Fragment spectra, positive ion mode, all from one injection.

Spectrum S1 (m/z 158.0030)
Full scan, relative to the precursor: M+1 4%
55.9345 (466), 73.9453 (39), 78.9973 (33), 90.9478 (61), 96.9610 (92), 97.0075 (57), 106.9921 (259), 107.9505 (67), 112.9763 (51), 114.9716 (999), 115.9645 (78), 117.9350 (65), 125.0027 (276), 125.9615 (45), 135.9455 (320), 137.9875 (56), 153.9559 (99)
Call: Reads as inorganic or metal-containing ion. Estimated probability 0.80. tR 216 s. Energy setting: 30.

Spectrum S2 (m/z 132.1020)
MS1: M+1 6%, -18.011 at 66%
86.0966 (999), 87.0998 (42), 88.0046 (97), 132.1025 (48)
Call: Tentatively Leucine, CC(C)CC(N)C(=O)O or a related isomer (C6H13NO2, [M+H]+). Likely class: Carboxylic acids and derivatives. Estimated probability 0.60. tR 216 s. Energy setting: 30.
Peaks:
- 132.1025: C6H14NO2+ (precursor)
- 86.0966: C5H12N+
Ranked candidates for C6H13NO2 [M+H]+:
- Leucine, CC(C)CC(N)C(=O)O, p=0.60
- Isoleucine, CCC(C)C(N)C(=O)O, p=0.07
- not listed, p=0.33

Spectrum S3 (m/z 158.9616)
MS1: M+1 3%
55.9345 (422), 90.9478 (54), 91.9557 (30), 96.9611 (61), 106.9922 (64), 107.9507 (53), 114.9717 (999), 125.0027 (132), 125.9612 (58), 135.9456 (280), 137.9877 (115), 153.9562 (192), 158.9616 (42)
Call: Reads as inorganic or metal-containing ion. Estimated probability 0.80. tR 216 s. Energy setting: 30.

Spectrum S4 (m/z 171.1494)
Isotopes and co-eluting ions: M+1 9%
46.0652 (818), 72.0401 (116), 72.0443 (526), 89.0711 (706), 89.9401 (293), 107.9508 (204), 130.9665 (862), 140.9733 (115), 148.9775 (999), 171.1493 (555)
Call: Tentative composition C9H19N2O+. tR 216 s. Energy setting: 30.

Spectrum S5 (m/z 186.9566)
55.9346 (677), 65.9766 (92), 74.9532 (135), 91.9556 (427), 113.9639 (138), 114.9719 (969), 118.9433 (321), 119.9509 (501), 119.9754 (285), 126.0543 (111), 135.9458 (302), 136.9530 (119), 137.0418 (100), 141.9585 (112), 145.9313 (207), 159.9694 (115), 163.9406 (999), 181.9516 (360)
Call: Reads as inorganic or metal-containing ion. Estimated probability 0.80. tR 216 s. Energy setting: 30.

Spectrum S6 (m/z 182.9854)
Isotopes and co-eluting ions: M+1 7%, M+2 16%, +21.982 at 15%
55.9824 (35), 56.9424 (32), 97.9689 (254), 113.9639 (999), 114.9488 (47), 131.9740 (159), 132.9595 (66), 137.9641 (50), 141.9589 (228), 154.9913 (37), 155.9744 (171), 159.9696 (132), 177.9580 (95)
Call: Reads as inorganic or metal-containing ion. Estimated probability 0.80. tR 217 s. Energy setting: 30.

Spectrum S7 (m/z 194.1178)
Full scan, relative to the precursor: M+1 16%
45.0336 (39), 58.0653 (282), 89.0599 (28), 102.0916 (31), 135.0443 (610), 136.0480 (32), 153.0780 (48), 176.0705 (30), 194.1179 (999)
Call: Tentatively (4-carboxyphenyl)methyl-trimethylazanium, C[N+](C)(C)Cc1ccc(C(=O)O)cc1 (C11H16NO2, [M]+). Estimated probability 0.55. tR 217 s. Energy setting: 30.
Peaks:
- 194.1179: C11H16NO2+ (precursor)
- 135.0443: C8H7O2+
- 102.0916: C5H12NO+
- 58.0653: C3H8N+
- 45.0336: C2H5O+
Ranked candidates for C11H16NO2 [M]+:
- (4-carboxyphenyl)methyl-trimethylazanium, C[N+](C)(C)Cc1ccc(C(=O)O)cc1, p=0.55
- (3-carboxyphenyl)methyl-trimethylazanium, C[N+](C)(C)Cc1cccc(C(=O)O)c1, p=0.06
- not listed, p=0.39

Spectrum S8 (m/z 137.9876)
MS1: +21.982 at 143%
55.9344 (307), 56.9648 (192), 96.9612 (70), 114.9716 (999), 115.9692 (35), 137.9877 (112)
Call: Reads as inorganic or metal-containing ion. Estimated probability 0.80. tR 217 s. Energy setting: 30.

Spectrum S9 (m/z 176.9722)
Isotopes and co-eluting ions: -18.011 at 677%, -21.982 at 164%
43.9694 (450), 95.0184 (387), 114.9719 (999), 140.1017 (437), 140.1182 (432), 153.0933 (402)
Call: Reads as inorganic or metal-containing ion. This scan alone may not settle the call. Estimated probability 0.78. tR 218 s. Energy setting: 30.

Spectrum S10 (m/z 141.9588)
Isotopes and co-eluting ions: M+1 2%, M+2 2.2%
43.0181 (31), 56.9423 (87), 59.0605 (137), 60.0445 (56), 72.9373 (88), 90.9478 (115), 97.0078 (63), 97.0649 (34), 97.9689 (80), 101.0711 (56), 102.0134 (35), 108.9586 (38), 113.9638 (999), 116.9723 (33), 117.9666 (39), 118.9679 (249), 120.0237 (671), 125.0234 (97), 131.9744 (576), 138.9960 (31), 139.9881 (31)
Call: Reads as inorganic or metal-containing ion. Estimated probability 0.80. tR 218 s. Energy setting: 30.

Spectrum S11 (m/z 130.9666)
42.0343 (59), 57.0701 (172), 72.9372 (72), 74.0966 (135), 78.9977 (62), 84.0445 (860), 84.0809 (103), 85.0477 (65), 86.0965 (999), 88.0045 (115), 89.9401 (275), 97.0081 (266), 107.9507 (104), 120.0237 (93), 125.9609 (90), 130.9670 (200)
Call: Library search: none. No confident formula. tR 218 s. Energy setting: 30.

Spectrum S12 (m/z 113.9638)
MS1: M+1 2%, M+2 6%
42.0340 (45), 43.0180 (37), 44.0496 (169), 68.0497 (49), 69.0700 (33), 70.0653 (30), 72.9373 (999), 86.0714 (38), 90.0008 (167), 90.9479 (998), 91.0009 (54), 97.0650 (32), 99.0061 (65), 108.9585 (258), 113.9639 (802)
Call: Reads as iron adduct ion (FeC2H4NO+). Estimated probability 0.97. tR 218 s. Energy setting: 30.

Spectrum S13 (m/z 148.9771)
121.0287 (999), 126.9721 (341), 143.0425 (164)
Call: Reads as iron adduct ion (FeC3H6N2Na+). This scan alone may not settle the call. Estimated probability 0.94. The spectrum may be mixed. tR 218 s. Energy setting: 30.

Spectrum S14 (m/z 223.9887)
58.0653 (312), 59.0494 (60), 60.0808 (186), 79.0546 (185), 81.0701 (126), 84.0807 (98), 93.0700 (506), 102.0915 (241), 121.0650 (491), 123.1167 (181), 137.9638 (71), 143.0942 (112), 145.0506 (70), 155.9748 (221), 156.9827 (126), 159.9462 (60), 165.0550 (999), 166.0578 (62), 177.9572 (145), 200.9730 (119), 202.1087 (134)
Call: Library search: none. No confident formula. The spectrum may be mixed. tR 218 s. Energy setting: 30.

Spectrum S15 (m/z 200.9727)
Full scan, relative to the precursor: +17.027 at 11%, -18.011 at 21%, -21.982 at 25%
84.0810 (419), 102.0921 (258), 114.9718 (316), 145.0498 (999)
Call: Reads as inorganic or metal-containing ion. This scan alone may not settle the call. Estimated probability 0.78. tR 219 s. Energy setting: 30.

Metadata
Mass spectrometer: Thermo Orbitrap Exploris 120
Study design: Psychrophilic and thermophilic bacterial isolates from raw cow milk were re-inoculated into sterilized milk to profile their metabolites. The study asks how the two groups differ in metabolic signatures relevant to milk spoilage and safety. Each isolate has one run per ion mode.
Treatment: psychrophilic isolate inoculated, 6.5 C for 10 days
Group: psychrophile
Method: positive ion mode
Material: sterilized milk culture
Strain: isolate B61
Project: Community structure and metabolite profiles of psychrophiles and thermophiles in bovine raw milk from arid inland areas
